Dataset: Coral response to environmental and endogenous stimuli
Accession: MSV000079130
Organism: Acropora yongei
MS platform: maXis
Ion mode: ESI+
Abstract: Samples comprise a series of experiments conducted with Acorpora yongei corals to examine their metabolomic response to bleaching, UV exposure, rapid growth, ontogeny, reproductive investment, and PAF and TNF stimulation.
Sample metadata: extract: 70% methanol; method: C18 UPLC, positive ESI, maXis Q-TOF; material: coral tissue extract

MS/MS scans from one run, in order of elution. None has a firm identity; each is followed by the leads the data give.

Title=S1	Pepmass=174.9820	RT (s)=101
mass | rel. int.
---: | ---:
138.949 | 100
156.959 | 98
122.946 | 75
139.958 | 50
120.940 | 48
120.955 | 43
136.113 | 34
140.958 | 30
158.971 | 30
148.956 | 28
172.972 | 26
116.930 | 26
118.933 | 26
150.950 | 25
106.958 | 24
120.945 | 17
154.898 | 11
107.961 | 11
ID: Reads as inorganic or metal-containing ion. This scan alone may not settle the call.

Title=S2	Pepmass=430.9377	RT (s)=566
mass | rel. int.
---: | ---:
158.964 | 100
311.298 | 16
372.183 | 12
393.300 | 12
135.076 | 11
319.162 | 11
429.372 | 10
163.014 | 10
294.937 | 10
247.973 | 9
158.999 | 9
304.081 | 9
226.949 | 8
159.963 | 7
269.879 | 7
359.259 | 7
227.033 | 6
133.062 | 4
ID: Reads as inorganic or metal-containing ion. This scan alone may not settle the call.

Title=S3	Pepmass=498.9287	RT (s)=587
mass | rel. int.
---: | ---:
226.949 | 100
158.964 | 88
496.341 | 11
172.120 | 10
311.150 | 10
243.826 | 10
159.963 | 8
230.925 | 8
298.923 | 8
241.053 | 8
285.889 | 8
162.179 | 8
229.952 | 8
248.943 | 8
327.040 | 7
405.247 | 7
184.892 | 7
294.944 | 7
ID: Reads as inorganic or metal-containing ion. This scan alone may not settle the call.

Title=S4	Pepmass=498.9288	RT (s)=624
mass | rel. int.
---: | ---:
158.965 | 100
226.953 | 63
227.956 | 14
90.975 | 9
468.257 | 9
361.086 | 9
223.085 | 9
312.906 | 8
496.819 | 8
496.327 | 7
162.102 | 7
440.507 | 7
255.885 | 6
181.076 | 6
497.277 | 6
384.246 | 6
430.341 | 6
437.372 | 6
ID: Reads as inorganic or metal-containing ion. This scan alone may not settle the call.

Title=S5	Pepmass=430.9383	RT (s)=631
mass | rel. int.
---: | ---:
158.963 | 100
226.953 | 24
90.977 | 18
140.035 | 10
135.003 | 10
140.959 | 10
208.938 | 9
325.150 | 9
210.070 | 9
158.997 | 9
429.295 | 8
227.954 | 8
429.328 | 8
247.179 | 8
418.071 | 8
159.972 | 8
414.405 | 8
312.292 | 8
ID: Reads as inorganic or metal-containing ion. This scan alone may not settle the call.

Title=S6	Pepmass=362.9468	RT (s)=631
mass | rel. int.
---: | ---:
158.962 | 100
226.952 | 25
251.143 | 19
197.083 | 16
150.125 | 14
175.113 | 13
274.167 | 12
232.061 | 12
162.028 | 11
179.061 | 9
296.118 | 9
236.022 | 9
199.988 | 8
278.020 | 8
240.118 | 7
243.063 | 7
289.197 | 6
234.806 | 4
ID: Reads as inorganic or metal-containing ion. This scan alone may not settle the call.

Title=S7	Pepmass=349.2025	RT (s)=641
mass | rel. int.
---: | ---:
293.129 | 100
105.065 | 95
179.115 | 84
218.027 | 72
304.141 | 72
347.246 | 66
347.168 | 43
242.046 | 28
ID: Best ion formula, uncertain: C21H25N4O+.

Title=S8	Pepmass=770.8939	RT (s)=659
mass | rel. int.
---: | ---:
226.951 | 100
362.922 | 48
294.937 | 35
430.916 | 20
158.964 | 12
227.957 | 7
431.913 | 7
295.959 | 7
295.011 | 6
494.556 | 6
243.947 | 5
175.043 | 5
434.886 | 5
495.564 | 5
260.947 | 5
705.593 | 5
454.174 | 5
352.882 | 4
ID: Reads as salt cluster ion (C12H22O20P2Na8K+).

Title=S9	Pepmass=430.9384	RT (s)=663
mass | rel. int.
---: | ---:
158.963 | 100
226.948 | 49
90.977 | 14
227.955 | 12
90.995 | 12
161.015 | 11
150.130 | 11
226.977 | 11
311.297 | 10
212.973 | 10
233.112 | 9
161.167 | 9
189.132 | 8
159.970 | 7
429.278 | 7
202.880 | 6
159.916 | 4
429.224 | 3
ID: Reads as inorganic or metal-containing ion.

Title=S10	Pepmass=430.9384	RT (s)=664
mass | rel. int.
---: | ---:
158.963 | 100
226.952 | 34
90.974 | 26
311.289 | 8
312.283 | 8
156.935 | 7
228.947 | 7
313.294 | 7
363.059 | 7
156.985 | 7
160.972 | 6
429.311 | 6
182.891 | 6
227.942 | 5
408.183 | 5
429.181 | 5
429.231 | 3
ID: Reads as inorganic or metal-containing ion.

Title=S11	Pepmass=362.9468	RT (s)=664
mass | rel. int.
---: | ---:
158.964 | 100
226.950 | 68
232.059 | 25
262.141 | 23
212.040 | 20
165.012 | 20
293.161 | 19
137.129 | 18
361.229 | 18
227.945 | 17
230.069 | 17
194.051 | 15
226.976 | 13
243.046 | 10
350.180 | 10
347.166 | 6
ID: Reads as inorganic or metal-containing ion. This scan alone may not settle the call.

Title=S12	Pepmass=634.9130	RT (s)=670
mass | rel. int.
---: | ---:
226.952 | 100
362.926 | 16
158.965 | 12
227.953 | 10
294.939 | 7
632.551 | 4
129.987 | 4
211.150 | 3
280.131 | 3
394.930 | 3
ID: Reads as inorganic or metal-containing ion. This scan alone may not settle the call.

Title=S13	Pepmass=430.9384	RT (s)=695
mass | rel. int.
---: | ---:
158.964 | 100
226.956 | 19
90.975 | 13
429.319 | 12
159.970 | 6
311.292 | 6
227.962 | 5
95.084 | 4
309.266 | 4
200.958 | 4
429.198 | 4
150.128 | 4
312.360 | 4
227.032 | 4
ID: Reads as inorganic or metal-containing ion.

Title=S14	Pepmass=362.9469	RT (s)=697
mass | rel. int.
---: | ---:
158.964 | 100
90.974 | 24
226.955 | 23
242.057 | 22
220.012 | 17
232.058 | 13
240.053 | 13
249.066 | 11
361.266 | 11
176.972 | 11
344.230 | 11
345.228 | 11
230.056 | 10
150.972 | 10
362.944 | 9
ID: Reads as inorganic or metal-containing ion.

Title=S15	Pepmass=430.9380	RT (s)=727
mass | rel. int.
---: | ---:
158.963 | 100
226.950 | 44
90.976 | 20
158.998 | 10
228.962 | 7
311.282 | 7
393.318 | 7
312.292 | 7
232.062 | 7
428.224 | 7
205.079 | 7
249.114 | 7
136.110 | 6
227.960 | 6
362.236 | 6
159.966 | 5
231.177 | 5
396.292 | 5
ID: Reads as inorganic or metal-containing ion.

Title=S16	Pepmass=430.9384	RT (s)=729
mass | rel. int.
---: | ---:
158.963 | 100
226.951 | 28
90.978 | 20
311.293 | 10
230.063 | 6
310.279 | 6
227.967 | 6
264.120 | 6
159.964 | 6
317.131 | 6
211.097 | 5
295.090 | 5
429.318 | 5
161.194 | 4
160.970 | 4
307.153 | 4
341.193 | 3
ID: Reads as inorganic or metal-containing ion.

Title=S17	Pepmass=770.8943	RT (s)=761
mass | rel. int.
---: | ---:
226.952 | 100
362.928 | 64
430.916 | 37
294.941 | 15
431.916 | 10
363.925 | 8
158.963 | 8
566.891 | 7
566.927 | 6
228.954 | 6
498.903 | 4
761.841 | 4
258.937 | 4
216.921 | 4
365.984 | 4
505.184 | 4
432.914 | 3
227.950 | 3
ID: Reads as salt cluster ion (C12H22O20P2Na8K+).

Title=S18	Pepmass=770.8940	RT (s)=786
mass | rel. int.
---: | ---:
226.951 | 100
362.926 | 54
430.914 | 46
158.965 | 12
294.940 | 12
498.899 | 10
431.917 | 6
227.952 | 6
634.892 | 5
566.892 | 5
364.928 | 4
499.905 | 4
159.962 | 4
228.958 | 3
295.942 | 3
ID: Reads as salt cluster ion (C12H22O20P2Na8K+).

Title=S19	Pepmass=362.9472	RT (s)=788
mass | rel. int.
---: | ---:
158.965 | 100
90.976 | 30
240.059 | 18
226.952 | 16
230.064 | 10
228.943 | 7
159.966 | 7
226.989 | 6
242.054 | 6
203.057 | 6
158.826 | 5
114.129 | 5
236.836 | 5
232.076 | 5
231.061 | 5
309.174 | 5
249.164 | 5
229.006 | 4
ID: Reads as inorganic or metal-containing ion.

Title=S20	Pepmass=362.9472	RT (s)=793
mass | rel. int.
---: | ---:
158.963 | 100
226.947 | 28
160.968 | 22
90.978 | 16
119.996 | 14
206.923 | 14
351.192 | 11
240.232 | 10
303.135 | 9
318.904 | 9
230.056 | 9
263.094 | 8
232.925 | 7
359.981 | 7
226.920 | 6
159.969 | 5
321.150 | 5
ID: Reads as inorganic or metal-containing ion.
